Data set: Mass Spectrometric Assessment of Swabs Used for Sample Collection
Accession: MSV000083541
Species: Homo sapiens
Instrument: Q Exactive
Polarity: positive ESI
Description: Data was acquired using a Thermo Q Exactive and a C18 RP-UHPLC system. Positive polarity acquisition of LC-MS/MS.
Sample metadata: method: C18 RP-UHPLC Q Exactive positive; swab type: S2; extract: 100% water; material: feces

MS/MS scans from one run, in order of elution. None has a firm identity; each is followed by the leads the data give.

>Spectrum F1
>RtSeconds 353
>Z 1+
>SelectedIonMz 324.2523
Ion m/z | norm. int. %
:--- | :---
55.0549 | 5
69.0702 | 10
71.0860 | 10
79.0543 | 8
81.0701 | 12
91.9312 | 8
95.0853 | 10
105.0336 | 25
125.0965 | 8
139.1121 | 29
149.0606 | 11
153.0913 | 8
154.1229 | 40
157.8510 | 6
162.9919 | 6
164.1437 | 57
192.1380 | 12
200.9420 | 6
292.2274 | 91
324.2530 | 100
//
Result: Tentative composition C19H34NO3+. (p = 0.76).
Fragment ions: m/z 324.2530 precursor; m/z 292.2274 C18H30NO2+ (loss of CH4O); m/z 192.1380 C12H18NO+; m/z 164.1437 C11H18N+; m/z 154.1229 C9H16NO+; m/z 153.0913 C9H13O2+; m/z 149.0606 C9H9O2+; m/z 139.1121 C9H15O+; m/z 125.0965 C8H13O+; m/z 105.0336 C7H5O+; m/z 95.0853 C7H11+; m/z 81.0701 C6H9+; m/z 79.0543 C6H7+; m/z 71.0860 C5H11+; m/z 69.0702 C5H9+; m/z 55.0549 C4H7+
Structure candidates for C19H33NO3 [M+H]+, most likely first: CCC(CC)(OC)C1CCCN1C1=CC(=O)OC(C(C)C)C1C: 0.05; none of these: 0.95

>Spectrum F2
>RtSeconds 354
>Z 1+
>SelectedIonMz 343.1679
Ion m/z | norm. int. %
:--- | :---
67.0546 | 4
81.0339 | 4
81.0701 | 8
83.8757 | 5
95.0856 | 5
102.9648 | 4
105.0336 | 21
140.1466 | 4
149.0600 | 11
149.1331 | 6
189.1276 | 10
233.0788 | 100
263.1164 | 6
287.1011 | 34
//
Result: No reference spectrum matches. Formula: undetermined. By mass alone: 149.1331 C11H17+, 81.0701 C6H9+.

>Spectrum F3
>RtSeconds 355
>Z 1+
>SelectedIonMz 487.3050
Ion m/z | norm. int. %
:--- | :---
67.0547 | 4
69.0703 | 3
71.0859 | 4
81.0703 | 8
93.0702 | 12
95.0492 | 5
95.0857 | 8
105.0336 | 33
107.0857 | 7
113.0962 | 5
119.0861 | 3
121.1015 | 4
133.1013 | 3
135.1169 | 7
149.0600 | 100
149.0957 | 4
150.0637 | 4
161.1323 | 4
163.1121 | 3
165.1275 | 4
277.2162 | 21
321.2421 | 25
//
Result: Tentative composition C29H43O6+. (p = 0.56).
Fragment ions: m/z 321.2421 C20H33O3+; m/z 277.2162 C18H29O2+; m/z 149.0600 C9H9O2+; m/z 135.1169 C10H15+; m/z 121.1015 C9H13+; m/z 113.0962 C7H13O+; m/z 107.0857 C8H11+; m/z 105.0336 C7H5O+; m/z 95.0857 C7H11+; m/z 95.0492 C6H7O+; m/z 93.0702 C7H9+; m/z 81.0703 C6H9+; m/z 71.0859 C5H11+; m/z 67.0547 C5H7+

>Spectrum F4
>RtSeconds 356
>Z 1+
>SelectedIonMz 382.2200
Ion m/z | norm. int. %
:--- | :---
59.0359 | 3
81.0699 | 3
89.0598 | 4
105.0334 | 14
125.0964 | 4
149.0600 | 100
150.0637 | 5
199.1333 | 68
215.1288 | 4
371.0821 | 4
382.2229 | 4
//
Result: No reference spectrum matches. Tentative formulas, best first: C18H33NNaO6+ (score 0.18, explains 88%).

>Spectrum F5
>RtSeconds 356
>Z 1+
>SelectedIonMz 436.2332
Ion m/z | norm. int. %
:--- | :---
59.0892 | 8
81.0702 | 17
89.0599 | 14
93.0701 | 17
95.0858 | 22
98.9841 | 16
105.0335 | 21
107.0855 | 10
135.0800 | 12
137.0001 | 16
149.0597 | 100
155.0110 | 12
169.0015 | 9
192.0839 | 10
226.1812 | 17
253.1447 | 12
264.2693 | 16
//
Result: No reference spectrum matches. Formula: undetermined. By mass alone: 107.0855 C8H11+, 95.0858 C7H11+, 93.0701 C7H9+, 89.0599 C4H9O2+, 81.0702 C6H9+.

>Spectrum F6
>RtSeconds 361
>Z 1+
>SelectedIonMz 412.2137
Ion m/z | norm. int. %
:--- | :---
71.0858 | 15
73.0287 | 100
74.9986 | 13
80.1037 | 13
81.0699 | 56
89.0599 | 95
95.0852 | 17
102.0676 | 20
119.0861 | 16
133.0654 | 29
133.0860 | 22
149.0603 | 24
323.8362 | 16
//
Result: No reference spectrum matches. Tentative formulas, best first: C21H34NO5S+ (score 0.26, explains 84%). By mass alone: 133.0860 C6H13O3+, 119.0861 C9H11+, 95.0852 C7H11+, 89.0599 C4H9O2+, 81.0699 C6H9+, 73.0287 C3H5O2+, 71.0858 C5H11+. Often a marker: 133.0860 (polyethylene glycol unit), 89.0599 (polyethylene glycol unit); isomers are possible.

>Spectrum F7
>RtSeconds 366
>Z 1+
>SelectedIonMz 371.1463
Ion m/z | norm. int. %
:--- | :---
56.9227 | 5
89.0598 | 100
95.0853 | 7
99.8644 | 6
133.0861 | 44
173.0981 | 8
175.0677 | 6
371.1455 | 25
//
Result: Tentative composition C19H24NaO6+. (p = 0.51).
Fragment ions: m/z 371.1455 precursor; m/z 133.0861 C6H13O3+; m/z 95.0853 C7H11+; m/z 89.0598 C4H9O2+

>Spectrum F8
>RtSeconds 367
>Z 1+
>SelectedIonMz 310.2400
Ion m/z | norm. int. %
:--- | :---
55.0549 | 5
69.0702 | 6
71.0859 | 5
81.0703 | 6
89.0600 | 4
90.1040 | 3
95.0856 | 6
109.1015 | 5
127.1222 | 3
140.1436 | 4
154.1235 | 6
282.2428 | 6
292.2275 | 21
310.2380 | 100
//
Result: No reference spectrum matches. Formula: undetermined. By mass alone: 154.1235 C9H16NO+, 109.1015 C8H13+, 95.0856 C7H11+, 89.0600 C4H9O2+, 81.0703 C6H9+, 71.0859 C5H11+, 69.0702 C5H9+, 55.0549 C4H7+. Often a marker: 89.0600 (polyethylene glycol unit); isomers are possible.

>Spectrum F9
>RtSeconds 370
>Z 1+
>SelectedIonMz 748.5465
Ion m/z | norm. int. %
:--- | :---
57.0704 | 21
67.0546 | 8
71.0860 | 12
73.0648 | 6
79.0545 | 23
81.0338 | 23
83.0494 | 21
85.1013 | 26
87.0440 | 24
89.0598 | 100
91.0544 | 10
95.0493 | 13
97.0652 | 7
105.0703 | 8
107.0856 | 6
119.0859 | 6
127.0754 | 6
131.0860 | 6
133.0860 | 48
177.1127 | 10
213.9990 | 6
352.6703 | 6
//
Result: [M+NH4]+ of C36H74O14; a weak lead is CCCCCCCCCCOCCOCCOCCOCCOCCOCCOCCOCCOCCOCCOCCOCCOCCO or something close to it. Likely class: Organooxygen compounds. (p = 0.51).
Fragment ions: m/z 213.9990 C7H4NO7+; m/z 177.1127 C8H17O4+; m/z 133.0860 C6H13O3+; m/z 131.0860 C10H11+; m/z 127.0754 C7H11O2+; m/z 119.0859 C9H11+; m/z 107.0856 C8H11+; m/z 105.0703 C8H9+; m/z 97.0652 C6H9O+; m/z 95.0493 C6H7O+; m/z 91.0544 C7H7+; m/z 89.0598 C4H9O2+; m/z 87.0440 C4H7O2+; m/z 85.1013 C6H13+; m/z 83.0494 C5H7O+; m/z 81.0338 C5H5O+; m/z 79.0545 C6H7+; m/z 73.0648 C4H9O+; m/z 71.0860 C5H11+; m/z 67.0546 C5H7+; m/z 57.0704 C4H9+
Structure candidates for C36H74O14 [M+NH4]+, most likely first: CCCCCCCCCCOCCOCCOCCOCCOCCOCCOCCOCCOCCOCCOCCOCCOCCO: 0.43; none of these: 0.57

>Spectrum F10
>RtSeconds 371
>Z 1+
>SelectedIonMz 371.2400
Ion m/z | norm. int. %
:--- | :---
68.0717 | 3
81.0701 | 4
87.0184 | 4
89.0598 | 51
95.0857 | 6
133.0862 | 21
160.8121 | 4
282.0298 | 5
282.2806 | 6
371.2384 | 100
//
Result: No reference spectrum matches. Formula: undetermined. By mass alone: 133.0862 C6H13O3+, 95.0857 C7H11+, 89.0598 C4H9O2+, 81.0701 C6H9+. Often a marker: 133.0862 (polyethylene glycol unit), 89.0598 (polyethylene glycol unit); isomers are possible.

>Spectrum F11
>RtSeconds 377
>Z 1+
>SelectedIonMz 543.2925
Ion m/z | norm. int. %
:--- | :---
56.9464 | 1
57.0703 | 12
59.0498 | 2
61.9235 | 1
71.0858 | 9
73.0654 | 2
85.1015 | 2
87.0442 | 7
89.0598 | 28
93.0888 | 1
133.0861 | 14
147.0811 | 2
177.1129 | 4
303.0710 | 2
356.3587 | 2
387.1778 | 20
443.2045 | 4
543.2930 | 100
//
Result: Tentative composition C29H44NaO8+. (p = 0.58).
Fragment ions: m/z 543.2930 precursor; m/z 443.2045 C23H32NaO7+; m/z 387.1778 C20H28NaO6+; m/z 147.0811 C10H11O+; m/z 87.0442 C4H7O2+; m/z 85.1015 C6H13+; m/z 73.0654 C4H9O+; m/z 71.0858 C5H11+; m/z 59.0498 C3H7O+; m/z 57.0703 C4H9+

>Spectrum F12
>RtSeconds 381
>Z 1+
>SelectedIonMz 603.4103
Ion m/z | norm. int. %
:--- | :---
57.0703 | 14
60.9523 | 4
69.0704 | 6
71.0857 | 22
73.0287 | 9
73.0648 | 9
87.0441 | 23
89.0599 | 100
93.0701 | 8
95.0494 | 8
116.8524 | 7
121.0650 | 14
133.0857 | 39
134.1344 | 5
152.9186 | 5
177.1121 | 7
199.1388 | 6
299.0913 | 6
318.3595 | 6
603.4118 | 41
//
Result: Likely formula C30H60O10 ([M+Na]+, ion C30H60NaO10+). (p = 0.73).
Fragment ions: m/z 603.4118 precursor; m/z 177.1121 C8H17O4+; m/z 133.0857 C6H13O3+; m/z 121.0650 C8H9O+; m/z 95.0494 C6H7O+; m/z 93.0701 C7H9+; m/z 89.0599 C4H9O2+; m/z 87.0441 C4H7O2+; m/z 73.0648 C4H9O+; m/z 73.0287 C3H5O2+; m/z 71.0857 C5H11+; m/z 69.0704 C5H9+; m/z 57.0703 C4H9+

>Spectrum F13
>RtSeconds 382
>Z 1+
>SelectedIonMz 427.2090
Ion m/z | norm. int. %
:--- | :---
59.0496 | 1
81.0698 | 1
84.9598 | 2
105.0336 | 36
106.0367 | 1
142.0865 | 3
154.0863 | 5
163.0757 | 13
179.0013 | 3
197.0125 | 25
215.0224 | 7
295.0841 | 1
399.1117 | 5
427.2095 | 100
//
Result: Tentative composition C23H32NaO6+. (p = 0.51).
Fragment ions: m/z 427.2095 precursor; m/z 163.0757 C10H11O2+; m/z 105.0336 C7H5O+

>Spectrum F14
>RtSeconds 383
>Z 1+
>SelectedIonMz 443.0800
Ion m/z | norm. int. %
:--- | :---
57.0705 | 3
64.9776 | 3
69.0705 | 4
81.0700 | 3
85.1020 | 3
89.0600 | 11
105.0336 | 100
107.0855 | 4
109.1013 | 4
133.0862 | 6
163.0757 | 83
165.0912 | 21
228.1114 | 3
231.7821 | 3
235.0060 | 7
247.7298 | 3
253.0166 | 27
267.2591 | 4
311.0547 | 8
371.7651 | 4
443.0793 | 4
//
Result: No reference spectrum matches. Formula: undetermined. By mass alone: 133.0862 C6H13O3+, 89.0600 C4H9O2+.

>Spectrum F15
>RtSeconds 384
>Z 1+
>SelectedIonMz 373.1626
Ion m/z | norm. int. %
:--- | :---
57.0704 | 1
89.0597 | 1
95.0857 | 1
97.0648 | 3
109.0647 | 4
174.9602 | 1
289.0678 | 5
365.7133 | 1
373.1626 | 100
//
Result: Tentative composition C19H26NaO6+. (p = 0.74).
Fragment ions: m/z 373.1626 precursor; m/z 289.0678 C13H14NaO6+ (loss of C6H12); m/z 109.0647 C7H9O+; m/z 97.0648 C6H9O+; m/z 95.0857 C7H11+; m/z 89.0597 C4H9O2+; m/z 57.0704 C4H9+
